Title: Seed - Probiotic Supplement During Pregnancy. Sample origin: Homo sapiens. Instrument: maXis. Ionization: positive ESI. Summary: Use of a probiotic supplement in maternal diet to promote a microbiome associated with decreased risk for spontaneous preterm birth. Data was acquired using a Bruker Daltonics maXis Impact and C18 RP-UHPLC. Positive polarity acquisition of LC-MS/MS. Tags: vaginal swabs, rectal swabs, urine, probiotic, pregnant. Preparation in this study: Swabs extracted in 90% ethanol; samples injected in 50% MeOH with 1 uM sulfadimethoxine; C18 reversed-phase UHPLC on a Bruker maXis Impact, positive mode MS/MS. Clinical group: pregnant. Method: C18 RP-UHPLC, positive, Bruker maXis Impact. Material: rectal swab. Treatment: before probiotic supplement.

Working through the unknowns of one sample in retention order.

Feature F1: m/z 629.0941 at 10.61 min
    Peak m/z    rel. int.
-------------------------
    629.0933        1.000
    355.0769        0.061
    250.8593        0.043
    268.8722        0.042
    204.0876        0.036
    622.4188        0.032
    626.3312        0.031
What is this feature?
Reads as siloxane background ion. A better scan would help confirm this.

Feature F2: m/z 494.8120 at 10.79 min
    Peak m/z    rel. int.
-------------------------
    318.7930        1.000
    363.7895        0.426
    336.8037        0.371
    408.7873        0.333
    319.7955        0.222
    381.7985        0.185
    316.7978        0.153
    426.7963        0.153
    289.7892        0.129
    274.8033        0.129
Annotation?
Reads as inorganic or metal-containing ion.

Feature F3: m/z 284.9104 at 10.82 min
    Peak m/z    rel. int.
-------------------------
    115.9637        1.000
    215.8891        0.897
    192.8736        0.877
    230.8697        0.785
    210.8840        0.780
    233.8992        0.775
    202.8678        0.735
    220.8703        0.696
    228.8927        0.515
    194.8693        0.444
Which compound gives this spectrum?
Reads as inorganic or metal-containing ion.

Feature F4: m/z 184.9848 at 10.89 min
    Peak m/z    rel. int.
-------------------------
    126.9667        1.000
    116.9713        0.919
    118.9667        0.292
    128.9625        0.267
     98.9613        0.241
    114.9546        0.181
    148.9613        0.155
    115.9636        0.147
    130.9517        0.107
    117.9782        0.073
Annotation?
Reads as inorganic or metal-containing ion.

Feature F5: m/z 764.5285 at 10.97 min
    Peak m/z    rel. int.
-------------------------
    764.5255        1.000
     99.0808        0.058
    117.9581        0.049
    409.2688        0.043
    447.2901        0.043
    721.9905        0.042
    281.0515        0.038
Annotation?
Ion formula probably C43H75NO8P+. A better scan would help confirm this.
Annotated peaks: 764.5255 precursor; 447.2901 C23H44O6P+; 99.0808 C6H11O+

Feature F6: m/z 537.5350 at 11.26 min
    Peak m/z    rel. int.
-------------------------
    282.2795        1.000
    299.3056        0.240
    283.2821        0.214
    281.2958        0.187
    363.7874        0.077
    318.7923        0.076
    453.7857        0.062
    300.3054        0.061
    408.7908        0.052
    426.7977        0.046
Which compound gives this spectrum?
Tentatively N-[2-(hexadecanoylamino)ethyl]hexadecanamide, CCCCCCCCCCCCCCCC(=O)NCCNC(=O)CCCCCCCCCCCCCCC or a related isomer (C34H68N2O2, [M+H]+). Class: Fatty Acyls. A better scan would help confirm this.
Annotated peaks: 299.3056 C18H39N2O+; 282.2795 C18H36NO+; 281.2958 C18H37N2+
Ranked candidates for C34H68N2O2 [M+H]+: N-[2-(hexadecanoylamino)ethyl]hexadecanamide, CCCCCCCCCCCCCCCC(=O)NCCNC(=O)CCCCCCCCCCCCCCC: 0.67; not listed: 0.33

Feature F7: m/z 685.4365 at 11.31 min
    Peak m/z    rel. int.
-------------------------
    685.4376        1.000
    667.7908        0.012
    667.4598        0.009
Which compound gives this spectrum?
Ion formula C42H63NaO4P+; adduct and structure open. This ion alone may not settle the call.

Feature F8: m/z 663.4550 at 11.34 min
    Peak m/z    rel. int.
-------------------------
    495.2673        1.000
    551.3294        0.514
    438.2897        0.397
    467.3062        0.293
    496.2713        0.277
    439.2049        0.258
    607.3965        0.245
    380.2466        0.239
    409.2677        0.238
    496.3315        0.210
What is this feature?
Tentatively Tris(2,4-di-tert-butylphenyl)phosphate, CC(C)(C)c1ccc(OP(=O)(Oc2ccc(C(C)(C)C)cc2C(C)(C)C)Oc2ccc(C(C)(C)C)cc2C(C)(C)C)c(C(C)(C)C)c1 (C42H63O4P, [M+H]+).
Annotated peaks: 607.3965 C38H56O4P+ loss of C4H8; 551.3294 C34H48O4P+; 495.2673 C30H40O4P+; 439.2049 C26H32O4P+
Ranked candidates for C42H63O4P [M+H]+: Tris(2,4-di-tert-butylphenyl)phosphate, CC(C)(C)c1ccc(OP(=O)(Oc2ccc(C(C)(C)C)cc2C(C)(C)C)Oc2ccc(C(C)(C)C)cc2C(C)(C)C)c(C(C)(C)C)c1: 0.55; tris(2,6-ditert-butylphenyl) phosphate, CC(C)(C)c1cccc(C(C)(C)C)c1OP(=O)(Oc1c(C(C)(C)C)cccc1C(C)(C)C)Oc1c(C(C)(C)C)cccc1C(C)(C)C: 0.10; tris(3,5-ditert-butylphenyl) phosphate, CC(C)(C)c1cc(OP(=O)(Oc2cc(C(C)(C)C)cc(C(C)(C)C)c2)Oc2cc(C(C)(C)C)cc(C(C)(C)C)c2)cc(C(C)(C)C)c1: 0.04; tris(3,4-ditert-butylphenyl) phosphate, CC(C)(C)c1ccc(OP(=O)(Oc2ccc(C(C)(C)C)c(C(C)(C)C)c2)Oc2ccc(C(C)(C)C)c(C(C)(C)C)c2)cc1C(C)(C)C: 0.03; not listed: 0.28

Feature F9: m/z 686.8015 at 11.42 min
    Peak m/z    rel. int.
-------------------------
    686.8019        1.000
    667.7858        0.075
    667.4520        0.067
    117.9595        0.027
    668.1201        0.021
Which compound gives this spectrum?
Reads as inorganic or metal-containing ion. A better scan would help confirm this.

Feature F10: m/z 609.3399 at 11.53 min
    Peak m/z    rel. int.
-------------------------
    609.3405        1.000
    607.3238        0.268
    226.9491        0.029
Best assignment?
Ion formula probably C34H50NaO8+. A better scan would help confirm this.

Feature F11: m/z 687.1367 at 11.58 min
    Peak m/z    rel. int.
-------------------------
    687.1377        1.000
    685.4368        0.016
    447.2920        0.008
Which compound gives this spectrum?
Reads as inorganic or metal-containing ion. A better scan would help confirm this.

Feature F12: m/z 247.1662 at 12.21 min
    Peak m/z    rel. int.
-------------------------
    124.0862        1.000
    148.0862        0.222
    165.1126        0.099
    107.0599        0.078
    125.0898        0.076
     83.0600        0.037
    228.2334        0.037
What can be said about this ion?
Ion formula probably C12H19N6+.
Annotated peaks: 165.1126 C8H13N4+ loss of C4H6N2; 148.0862 C8H10N3+ loss of C4H9N3; 124.0862 C6H10N3+; 107.0599 C6H7N2+

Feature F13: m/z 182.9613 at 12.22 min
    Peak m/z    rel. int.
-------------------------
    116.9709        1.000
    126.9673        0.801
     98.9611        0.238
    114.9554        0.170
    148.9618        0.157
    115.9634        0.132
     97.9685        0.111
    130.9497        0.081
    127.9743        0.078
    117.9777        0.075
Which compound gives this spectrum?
Reads as inorganic or metal-containing ion.

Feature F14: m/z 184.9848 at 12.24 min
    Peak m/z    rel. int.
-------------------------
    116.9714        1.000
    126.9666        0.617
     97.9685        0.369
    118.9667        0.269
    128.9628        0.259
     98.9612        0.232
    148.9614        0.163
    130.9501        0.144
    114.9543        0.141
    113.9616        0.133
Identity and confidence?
Reads as inorganic or metal-containing ion.

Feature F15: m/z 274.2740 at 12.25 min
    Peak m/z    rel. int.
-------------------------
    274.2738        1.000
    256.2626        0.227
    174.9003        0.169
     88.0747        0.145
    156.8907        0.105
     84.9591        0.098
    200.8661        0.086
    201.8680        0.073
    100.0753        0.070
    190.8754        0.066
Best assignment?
Ion formula C16H36NO2+; adduct and structure open.

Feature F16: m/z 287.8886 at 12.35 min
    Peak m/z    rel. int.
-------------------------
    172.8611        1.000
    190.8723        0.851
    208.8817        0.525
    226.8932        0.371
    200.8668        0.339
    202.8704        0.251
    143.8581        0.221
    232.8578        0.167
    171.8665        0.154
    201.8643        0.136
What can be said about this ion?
Reads as inorganic or metal-containing ion.

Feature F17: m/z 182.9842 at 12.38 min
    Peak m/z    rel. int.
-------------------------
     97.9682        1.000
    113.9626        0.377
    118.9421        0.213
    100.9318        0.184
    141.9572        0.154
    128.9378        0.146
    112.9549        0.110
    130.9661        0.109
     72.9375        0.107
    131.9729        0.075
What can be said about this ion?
Reads as inorganic or metal-containing ion.
